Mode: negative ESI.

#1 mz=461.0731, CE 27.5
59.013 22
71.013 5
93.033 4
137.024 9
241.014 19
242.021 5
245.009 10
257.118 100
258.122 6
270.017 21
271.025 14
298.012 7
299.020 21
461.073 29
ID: Best ion formula, uncertain: C21H17O12-.

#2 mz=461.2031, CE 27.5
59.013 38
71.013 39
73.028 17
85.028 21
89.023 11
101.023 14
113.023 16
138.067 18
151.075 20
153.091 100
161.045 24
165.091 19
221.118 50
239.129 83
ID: Best ion formula, uncertain: C21H33O11-. This spectrum alone may not be enough to confirm it.

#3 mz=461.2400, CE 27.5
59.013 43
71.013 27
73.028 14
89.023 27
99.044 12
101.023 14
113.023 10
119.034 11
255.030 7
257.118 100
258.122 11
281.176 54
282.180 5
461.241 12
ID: Formula candidates: C23H33N4O6- (score 0.30, explains 94%).

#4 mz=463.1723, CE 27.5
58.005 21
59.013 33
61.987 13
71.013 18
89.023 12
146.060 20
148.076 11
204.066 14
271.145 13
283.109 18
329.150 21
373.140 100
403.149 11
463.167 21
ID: Mass differences fit C6H12O6 to 283.109.

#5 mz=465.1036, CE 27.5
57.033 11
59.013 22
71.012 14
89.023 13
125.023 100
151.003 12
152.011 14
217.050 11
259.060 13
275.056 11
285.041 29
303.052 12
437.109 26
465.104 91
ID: Best ion formula, uncertain: C21H21O12-. This spectrum alone may not be enough to confirm it.

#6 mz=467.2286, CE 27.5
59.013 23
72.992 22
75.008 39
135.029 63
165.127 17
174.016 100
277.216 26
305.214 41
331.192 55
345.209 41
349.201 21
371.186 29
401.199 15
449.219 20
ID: Mass differences fit H2O to 449.219. Formula candidates: C25H31N4O5- (score 0.08, explains 85%).

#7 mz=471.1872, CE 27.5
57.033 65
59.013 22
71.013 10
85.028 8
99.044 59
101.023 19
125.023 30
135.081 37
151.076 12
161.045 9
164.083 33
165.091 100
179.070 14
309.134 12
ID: Mass differences fit C6H10O5 to 309.134.

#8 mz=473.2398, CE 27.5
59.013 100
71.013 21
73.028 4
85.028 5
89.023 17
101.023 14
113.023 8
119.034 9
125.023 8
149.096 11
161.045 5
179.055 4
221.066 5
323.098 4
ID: Formula candidates: C24H33N4O6- (score 0.13, explains 97%).

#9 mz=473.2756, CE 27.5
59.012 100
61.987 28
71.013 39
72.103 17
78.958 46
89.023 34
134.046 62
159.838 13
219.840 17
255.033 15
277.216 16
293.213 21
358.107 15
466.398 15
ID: Best ion formula, uncertain: C24H41O9-. This spectrum alone may not be enough to confirm it. Much of the strong signal is not assigned to this ion.

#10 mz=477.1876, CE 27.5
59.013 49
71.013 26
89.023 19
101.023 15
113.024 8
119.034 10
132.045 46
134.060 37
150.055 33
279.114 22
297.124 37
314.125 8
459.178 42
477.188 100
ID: Mass differences fit H2O to 459.178, C6H12O6 to 297.124.

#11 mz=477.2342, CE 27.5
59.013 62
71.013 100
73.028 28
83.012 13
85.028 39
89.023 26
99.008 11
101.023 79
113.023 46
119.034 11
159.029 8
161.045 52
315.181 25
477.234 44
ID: Best ion formula, uncertain: C22H37O11-. This spectrum alone may not be enough to confirm it.

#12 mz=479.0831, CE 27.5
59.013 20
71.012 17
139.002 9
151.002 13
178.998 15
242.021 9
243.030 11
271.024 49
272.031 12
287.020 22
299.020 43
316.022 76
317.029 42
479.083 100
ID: Likely Myricetin-3-O-galactoside, O=c1c(OC2OC(CO)C(O)C(O)C2O)c(-c2cc(O)c(O)c(O)c2)oc2cc(O)cc(O)c12 or a close isomer (C21H20O13, [M-H]-). Likely class: Flavonoids. Estimated probability 0.83.
Assigned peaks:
479.083 C21H19O13- precursor
316.022 C15H8O8-•
243.030 C13H7O5-

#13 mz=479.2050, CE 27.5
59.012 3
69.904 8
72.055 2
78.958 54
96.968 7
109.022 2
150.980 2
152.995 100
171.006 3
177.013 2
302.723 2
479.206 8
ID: Likely formula C21H37O10P ([M-H]-, ion C21H36O10P-).

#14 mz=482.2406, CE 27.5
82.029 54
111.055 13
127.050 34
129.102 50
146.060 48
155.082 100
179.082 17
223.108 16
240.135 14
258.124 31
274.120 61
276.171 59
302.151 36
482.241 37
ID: Best ion formula, uncertain: C25H32N5O5-. Estimated probability 0.80.
Assigned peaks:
482.241 C25H32N5O5- precursor
302.151 C16H20N3O3- (C9H12N2O2 lost)
276.171 C15H22N3O2-
274.120 C14H16N3O3-
258.124 C14H16N3O2-
240.135 C11H18N3O3-
179.082 C7H9N5O-•
155.082 C5H9N5O-•
146.060 C7H6N4-•

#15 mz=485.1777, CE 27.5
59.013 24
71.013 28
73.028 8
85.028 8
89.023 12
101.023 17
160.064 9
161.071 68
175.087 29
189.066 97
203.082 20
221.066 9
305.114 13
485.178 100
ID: Mass differences fit C6H12O6 to 305.114. Fragments with one fitting formula: 160.064 C7H6N5-.

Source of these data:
Source given for the study: Opuntia dillenii
MS platform: Q Exactive
Title: Reference metabolome of Opuntia dillenii, several tissues, redundant spectra removed
